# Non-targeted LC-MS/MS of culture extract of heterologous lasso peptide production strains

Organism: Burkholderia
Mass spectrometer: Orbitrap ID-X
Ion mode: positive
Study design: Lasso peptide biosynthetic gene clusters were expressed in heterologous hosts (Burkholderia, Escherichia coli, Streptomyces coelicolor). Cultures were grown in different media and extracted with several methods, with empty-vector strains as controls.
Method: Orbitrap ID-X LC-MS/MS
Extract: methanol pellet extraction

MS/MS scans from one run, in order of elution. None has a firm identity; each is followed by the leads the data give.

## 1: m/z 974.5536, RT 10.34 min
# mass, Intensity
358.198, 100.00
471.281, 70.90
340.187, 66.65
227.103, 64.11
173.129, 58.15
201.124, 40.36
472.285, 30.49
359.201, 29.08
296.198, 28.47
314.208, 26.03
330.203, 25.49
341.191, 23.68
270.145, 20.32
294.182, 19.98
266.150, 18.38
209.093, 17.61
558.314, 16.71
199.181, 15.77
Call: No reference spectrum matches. No confident formula. Fragments with one fitting formula: 173.129 C8H17N2O2+.

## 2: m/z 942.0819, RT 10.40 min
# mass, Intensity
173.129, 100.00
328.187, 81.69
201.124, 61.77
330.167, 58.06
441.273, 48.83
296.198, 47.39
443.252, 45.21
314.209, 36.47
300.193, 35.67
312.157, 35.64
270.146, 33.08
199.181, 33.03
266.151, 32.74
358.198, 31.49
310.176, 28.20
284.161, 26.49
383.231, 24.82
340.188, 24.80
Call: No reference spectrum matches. No confident formula. Fragments with one fitting formula: 173.129 C8H17N2O2+.

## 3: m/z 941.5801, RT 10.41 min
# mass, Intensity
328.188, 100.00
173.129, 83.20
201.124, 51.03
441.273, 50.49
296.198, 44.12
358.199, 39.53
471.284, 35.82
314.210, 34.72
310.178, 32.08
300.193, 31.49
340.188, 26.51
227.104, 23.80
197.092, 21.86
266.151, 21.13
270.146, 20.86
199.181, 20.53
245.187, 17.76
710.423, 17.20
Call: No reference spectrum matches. No confident formula. Fragments with one fitting formula: 173.129 C8H17N2O2+.

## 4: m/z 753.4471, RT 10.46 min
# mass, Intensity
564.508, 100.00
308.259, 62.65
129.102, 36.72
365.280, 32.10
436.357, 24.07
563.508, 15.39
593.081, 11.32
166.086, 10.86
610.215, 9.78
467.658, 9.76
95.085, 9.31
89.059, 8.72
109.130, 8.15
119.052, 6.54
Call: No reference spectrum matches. No confident formula. Fragments with one fitting formula: 129.102 C6H13N2O+, 95.085 C7H11+, 89.059 C4H9O2+.

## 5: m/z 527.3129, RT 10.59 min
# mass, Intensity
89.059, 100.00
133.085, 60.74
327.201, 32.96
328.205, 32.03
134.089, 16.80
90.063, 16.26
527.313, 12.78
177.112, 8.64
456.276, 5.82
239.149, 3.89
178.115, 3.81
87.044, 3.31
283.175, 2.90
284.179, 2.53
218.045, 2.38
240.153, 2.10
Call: Ion C25H48N2NaO6S+, likely [M+Na]+ of C25H48N2O6S; structure open. Another ion of the same compound would help confirm this.
Fragment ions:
- 456.276 = C22H43NNaO5S+ loss of C3H5NO
- 527.313 = precursor

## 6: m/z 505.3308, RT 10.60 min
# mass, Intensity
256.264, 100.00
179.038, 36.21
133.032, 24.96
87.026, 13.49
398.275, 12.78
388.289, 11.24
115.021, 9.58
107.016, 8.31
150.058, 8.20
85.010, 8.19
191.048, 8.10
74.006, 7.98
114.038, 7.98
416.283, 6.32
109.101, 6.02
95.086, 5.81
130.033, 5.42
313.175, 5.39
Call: Ion C25H49N2O6S+, likely [M+H]+ of C25H48N2O6S; structure open.
Possible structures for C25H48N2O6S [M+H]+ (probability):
- CCCCCCCCCCCCCCCC(=O)NC(CSCC(O)CO)C(=O)NC(C)C(=O)O (in silico) 15%
- something else 85%
Fragment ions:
- 74.006 = C2H4NS+
- 85.010 = C4H5S+
- 87.026 = C4H7S+
- 95.086 = C7H11+
- 107.016 = C3H7O2S+
- 109.101 = C8H13+
- 114.038 = C5H8NS+
- 115.021 = C5H7OS+
- 130.033 = C5H8NOS+
- 133.032 = C5H9O2S+
- 150.058 = C5H12NO2S+
- 179.038 = C6H11O4S+
- 191.048 = C6H11N2O3S+
- 256.264 = C16H34NO+
- 313.175 = C15H25N2O5+
- 388.289 = C21H42NO3S+
- 416.283 = C22H42NO4S+ loss of C3H7NO2

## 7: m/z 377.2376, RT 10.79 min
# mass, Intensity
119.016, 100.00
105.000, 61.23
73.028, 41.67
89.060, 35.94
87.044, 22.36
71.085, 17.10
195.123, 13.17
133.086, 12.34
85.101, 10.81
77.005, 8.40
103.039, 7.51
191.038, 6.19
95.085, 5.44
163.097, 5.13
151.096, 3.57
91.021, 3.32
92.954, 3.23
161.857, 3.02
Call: Ion C19H37O5S+, likely [M+H]+ of C19H36O5S; structure open. Likely class: Carboxylic acids and derivatives.
Fragment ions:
- 71.085 = C5H11+
- 73.028 = C3H5O2+
- 77.005 = C2H5OS+
- 85.101 = C6H13+
- 87.044 = C4H7O2+
- 95.085 = C7H11+
- 103.039 = C4H7O3+
- 105.000 = C3H5O2S+
- 119.016 = C4H7O2S+
- 163.097 = C7H15O4+
- 191.038 = C7H11O4S+
- 195.123 = C8H19O5+

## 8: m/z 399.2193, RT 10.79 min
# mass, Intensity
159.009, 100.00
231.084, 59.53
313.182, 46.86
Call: Ion C19H36NaO5S+, likely [M+Na]+ of C19H36O5S; structure open. Likely class: Carboxylic acids and derivatives. Another ion of the same compound would help confirm this.
Fragment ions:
- 313.182 = C17H29O3S+ loss of C2H7NaO2
